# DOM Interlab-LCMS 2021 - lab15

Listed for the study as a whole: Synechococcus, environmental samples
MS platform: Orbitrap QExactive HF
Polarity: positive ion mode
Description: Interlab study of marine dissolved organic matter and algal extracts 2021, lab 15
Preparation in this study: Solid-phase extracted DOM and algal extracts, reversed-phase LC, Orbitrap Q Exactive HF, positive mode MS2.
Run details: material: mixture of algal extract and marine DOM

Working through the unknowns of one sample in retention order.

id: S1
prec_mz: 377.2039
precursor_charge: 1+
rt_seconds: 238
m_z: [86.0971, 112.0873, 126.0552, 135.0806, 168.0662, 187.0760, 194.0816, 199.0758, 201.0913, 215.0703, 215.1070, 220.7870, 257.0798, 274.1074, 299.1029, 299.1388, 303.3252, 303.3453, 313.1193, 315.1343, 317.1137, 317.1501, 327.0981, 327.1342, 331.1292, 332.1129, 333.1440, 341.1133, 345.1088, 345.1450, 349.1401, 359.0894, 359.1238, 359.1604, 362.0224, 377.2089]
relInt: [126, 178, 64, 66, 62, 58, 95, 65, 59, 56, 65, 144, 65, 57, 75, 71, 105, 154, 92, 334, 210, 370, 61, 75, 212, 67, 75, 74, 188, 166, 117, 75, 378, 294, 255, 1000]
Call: Small ions: 168.0662 C8H10NO3+, 135.0806 C9H11O+, 126.0552 C6H8NO2+, 112.0873 C5H10N3+, 86.0971 C5H12N+. Often a marker: 86.0971 (leucine or isoleucine immonium); isomers are possible.

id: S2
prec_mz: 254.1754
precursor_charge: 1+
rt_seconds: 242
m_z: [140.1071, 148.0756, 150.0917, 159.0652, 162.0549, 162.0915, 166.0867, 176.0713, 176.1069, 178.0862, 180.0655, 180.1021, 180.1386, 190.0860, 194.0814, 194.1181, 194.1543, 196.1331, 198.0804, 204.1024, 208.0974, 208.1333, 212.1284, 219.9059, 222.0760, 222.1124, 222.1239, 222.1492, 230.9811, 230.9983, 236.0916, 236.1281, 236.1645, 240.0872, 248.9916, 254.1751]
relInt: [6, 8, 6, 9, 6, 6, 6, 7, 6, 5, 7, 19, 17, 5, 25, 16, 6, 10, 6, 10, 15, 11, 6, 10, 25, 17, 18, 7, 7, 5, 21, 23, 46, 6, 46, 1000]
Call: Tentative composition C14H24NO3+. This spectrum alone may not be enough to confirm it.

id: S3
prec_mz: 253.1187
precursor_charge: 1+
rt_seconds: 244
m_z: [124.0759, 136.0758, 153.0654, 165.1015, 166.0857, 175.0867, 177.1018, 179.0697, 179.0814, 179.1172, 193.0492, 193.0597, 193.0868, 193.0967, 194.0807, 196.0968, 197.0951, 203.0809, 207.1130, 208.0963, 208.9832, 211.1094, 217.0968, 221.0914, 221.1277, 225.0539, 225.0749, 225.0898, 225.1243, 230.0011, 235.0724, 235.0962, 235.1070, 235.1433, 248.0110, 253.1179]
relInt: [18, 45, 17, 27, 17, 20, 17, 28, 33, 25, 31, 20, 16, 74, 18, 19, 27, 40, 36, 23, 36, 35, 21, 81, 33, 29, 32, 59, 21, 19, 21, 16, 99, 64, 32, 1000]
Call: Ion formula C12H17N2O4+; adduct and structure open. This ion alone may not settle the call.
